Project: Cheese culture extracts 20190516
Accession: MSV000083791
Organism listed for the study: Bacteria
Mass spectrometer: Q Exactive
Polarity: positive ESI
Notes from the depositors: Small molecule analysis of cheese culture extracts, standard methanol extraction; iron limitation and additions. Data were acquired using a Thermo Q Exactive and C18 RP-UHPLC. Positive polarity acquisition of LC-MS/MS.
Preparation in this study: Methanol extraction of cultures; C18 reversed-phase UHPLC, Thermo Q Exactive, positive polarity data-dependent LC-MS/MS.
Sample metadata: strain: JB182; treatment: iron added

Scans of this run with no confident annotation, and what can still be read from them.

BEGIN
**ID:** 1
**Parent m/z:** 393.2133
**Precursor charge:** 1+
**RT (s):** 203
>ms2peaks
70.0655 : 279 "C4H8N+"
72.0812 : 55 "C4H10N+"
84.0447 : 84 "C4H6NO+"
84.0810 : 118 "C5H10N+"
86.0602 : 60 "C4H8NO+"
86.0966 : 446 "C5H12N+"
87.0556 : 83 "C3H7N2O+"
88.0394 : 133 "C3H6NO2+"
97.0649 : 119 "C6H9O+"
115.0756 : 56 "C6H11O2+"
120.0809 : 1000 "C8H10N+"
130.0502 : 118 "C5H8NO3+"
130.0653 : 156 "C9H8N+"
132.1022 : 57 "C6H14NO2+"
166.0863 : 57 "C9H12NO2+"
168.1020 : 204 "C9H14NO2+"
175.0769 : 242
200.0704 : 109 "C12H10NO2+"
217.0976 : 163 "C12H13N2O2+"
234.1241 : 504 "C12H16N3O2+"
245.1323 : 60
262.1190 : 101 "C13H16N3O3+"
263.1428 : 500 "C17H17N3+•"
271.1441 : 54 "C16H19N2O2+"
279.1712 : 123 "C15H23N2O3+"
313.1558 : 56 "C18H21N2O3+ (CH8N2O2 lost)"
359.1603 : 121
375.1955 : 227
END
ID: Tentatively Asn-Phe-Leu, CC(C)CC(NC(=O)C(Cc1ccccc1)NC(=O)C(N)CC(N)=O)C(=O)O or a related isomer (C19H28N4O5, [M+H]+). Likely class: Polypeptides. Estimated probability 0.52.
Ranked candidates for C19H28N4O5 [M+H]+: 31% Asn-Phe-Leu, CC(C)CC(NC(=O)C(Cc1ccccc1)NC(=O)C(N)CC(N)=O)C(=O)O | 9% Asn-Phe-Ile, CCC(C)C(NC(=O)C(Cc1ccccc1)NC(=O)C(N)CC(N)=O)C(=O)O | 60% something else

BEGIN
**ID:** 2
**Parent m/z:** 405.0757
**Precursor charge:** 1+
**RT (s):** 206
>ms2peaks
70.0655 : 110 "C4H8N+"
72.0811 : 29
84.0446 : 55 "C4H6NO+"
84.0810 : 52 "C5H10N+"
86.0966 : 51
102.0551 : 81 "C4H8NO2+"
120.0808 : 28
130.0500 : 40
148.0603 : 53 "C5H10NO4+"
230.0273 : 1000 "C12H8NO2S+"
258.0221 : 270 "C13H8NO3S+"
275.0486 : 21
359.0697 : 55 "C17H15N2O5S+ (CH2O2 lost)"
387.0648 : 62 "C18H15N2O6S+ (H2O lost)"
387.2362 : 21
405.0748 : 23 "C18H17N2O7S+ (precursor)"
END
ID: Ion formula probably C18H17N2O7S+. Estimated probability 0.65.

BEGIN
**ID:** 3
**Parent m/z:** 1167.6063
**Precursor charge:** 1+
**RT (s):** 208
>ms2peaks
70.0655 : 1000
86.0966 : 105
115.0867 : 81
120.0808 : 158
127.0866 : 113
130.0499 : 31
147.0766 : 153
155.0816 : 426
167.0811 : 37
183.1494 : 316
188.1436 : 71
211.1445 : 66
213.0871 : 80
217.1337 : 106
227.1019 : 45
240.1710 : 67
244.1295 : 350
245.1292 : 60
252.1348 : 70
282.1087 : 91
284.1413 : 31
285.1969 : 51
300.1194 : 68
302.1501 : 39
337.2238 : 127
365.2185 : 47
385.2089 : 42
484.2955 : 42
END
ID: Fragments with one fitting formula: 155.0816 C7H11N2O2+, 147.0766 C5H11N2O3+, 127.0866 C6H11N2O+, 120.0808 C8H10N+, 115.0867 C5H11N2O+, 86.0966 C5H12N+, 70.0655 C4H8N+. Possible markers: 120.0808 (phenylalanine immonium), 70.0655 (proline immonium). Formula: undetermined. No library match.

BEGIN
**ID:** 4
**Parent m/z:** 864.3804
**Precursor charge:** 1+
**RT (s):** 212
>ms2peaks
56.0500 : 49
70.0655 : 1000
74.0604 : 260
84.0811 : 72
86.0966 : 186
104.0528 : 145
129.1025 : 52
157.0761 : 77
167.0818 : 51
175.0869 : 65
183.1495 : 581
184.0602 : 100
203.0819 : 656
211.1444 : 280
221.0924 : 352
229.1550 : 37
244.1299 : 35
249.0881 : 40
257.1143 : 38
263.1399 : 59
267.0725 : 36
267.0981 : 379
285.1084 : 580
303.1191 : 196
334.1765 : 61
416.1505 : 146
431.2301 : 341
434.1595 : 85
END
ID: Fragments with one fitting formula: 167.0818 C8H11N2O2+, 157.0761 C10H9N2+, 129.1025 C6H13N2O+, 86.0966 C5H12N+, 84.0811 C5H10N+, 74.0604 C3H8NO+, 70.0655 C4H8N+. Possible markers: 86.0966 (leucine or isoleucine immonium), 70.0655 (proline immonium). Formula: undetermined. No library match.

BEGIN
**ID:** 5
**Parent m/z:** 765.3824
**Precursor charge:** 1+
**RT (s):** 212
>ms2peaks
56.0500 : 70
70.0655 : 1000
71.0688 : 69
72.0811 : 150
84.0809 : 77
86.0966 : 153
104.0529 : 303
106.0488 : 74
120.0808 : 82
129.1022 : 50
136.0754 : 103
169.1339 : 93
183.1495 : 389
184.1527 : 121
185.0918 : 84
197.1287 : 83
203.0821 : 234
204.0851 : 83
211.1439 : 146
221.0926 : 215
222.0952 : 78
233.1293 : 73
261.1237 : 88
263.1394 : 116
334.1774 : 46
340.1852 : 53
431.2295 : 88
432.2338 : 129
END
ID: Fragments with one fitting formula: 169.1339 C9H17N2O+, 136.0754 C8H10NO+, 120.0808 C8H10N+, 86.0966 C5H12N+, 84.0809 C5H10N+, 72.0811 C4H10N+, 70.0655 C4H8N+, 56.0500 C3H6N+. Possible markers: 86.0966 (leucine or isoleucine immonium), 70.0655 (proline immonium). Formula: undetermined. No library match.

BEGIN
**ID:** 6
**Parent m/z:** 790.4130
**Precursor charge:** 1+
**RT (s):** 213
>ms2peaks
70.0655 : 1000 "C4H8N+"
86.0965 : 21
120.0809 : 274 "C8H10N+"
127.0867 : 163 "C6H11N2O+"
136.0758 : 278 "C8H10NO+"
155.0816 : 338 "C7H11N2O2+"
183.1494 : 53 "C10H19N2O+"
217.1338 : 105 "C13H17N2O+"
229.1549 : 689 "C11H21N2O3+"
233.1287 : 171 "C13H17N2O2+"
245.1285 : 53 "C14H17N2O2+"
252.1342 : 30
261.1237 : 118 "C14H17N2O3+"
270.1449 : 25
286.1764 : 152 "C13H24N3O4+"
337.2232 : 26
383.2292 : 285
390.1811 : 21
408.1909 : 25
530.2975 : 27
790.4144 : 23 "C41H56N7O9+ (precursor)"
END
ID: Tentatively CCC(C)C(NC(=O)C1CCCN1C(=O)CNC(=O)C1CCCN1C(=O)C(Cc1ccccc1)NC(=O)C1CCCN1C(=O)C(N)Cc1ccc(O)cc1)C(=O)O or a related isomer (C41H55N7O9, [M+H]+). Estimated probability 0.70.
Ranked candidates for C41H55N7O9 [M+H]+: 70% CCC(C)C(NC(=O)C1CCCN1C(=O)CNC(=O)C1CCCN1C(=O)C(Cc1ccccc1)NC(=O)C1CCCN1C(=O)C(N)Cc1ccc(O)cc1)C(=O)O | 3% CC(C)CC(NC(=O)C1CCCN1C(=O)CNC(=O)C1CCCN1C(=O)C(Cc1ccccc1)NC(=O)C1CCCN1C(=O)C(N)Cc1ccc(O)cc1)C(=O)O (in silico) | 27% something else

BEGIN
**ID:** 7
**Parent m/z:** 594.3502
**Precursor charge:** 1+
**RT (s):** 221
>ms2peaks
67.0546 : 29
70.0655 : 136 "C4H8N+"
71.0859 : 34
72.0812 : 23
74.0605 : 20
79.0544 : 26
83.0494 : 25
86.0966 : 46 "C5H12N+"
93.0700 : 25
95.0857 : 22
99.0806 : 25
109.1012 : 27
110.0714 : 520 "C5H8N3+"
139.1118 : 83 "C9H15O+"
147.0769 : 24
156.0769 : 35
244.1291 : 22
249.0987 : 38
284.1355 : 21
293.2116 : 33
402.2749 : 23
420.2861 : 1000 "C23H38N3O4+"
465.3080 : 27
466.2914 : 134 "C24H40N3O6+"
559.3125 : 20
576.3398 : 48 "C29H46N5O7+ (H2O lost)"
577.3244 : 24
594.3500 : 323 "C29H48N5O8+ (precursor)"
END
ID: C29H48N5O8+; most likely C29H47N5O8 as [M+H]+. No structure assigned. Estimated probability 0.78.

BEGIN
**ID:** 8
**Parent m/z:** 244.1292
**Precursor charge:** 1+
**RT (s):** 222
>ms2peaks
70.0655 : 1000 "C4H8N+"
84.0445 : 24
101.0709 : 22
115.0867 : 22
130.0499 : 193 "C5H8NO3+"
147.0765 : 538 "C5H11N2O3+ (C5H7NO lost)"
227.1028 : 80 "C10H15N2O4+ (NH3 lost)"
244.1294 : 375 "C10H18N3O4+ (precursor)"
END
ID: Likely Pro-Gln, NC(=O)CCC(NC(=O)C1CCCN1)C(=O)O or a close isomer (C10H17N3O4, [M+H]+). Estimated probability 0.84.
Ranked candidates for C10H17N3O4 [M+H]+: 84% Pro-Gln, NC(=O)CCC(NC(=O)C1CCCN1)C(=O)O | 16% something else
